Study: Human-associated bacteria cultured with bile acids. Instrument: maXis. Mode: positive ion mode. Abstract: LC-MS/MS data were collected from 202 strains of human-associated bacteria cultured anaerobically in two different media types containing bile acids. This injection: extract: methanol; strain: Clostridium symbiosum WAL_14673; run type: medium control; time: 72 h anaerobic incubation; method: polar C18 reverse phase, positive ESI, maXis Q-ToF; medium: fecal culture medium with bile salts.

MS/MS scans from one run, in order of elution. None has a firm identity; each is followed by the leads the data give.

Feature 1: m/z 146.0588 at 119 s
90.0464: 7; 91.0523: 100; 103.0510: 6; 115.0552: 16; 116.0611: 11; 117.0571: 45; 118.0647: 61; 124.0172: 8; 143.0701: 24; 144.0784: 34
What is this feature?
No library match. Formula: undetermined. Neutral losses: CO to 118.0647. Fragments with one fitting formula: 118.0647 C8H8N+.

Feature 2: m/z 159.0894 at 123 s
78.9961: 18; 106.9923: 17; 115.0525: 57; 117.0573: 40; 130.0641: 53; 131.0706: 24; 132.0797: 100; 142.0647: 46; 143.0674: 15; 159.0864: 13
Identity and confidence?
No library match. Formula: undetermined. Fragments with one fitting formula: 142.0647 C10H8N+, 131.0706 C6H11O3+.

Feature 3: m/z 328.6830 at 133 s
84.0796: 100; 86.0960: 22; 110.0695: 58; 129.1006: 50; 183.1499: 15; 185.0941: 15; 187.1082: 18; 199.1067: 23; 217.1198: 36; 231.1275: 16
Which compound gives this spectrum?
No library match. Formula: undetermined. Fragments with one fitting formula: 86.0960 C5H12N+.

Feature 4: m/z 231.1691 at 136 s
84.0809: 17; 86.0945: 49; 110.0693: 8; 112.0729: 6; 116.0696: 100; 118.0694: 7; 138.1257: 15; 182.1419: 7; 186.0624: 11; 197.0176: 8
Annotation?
Tentative composition C11H23N2O3+. A better scan would help confirm this.
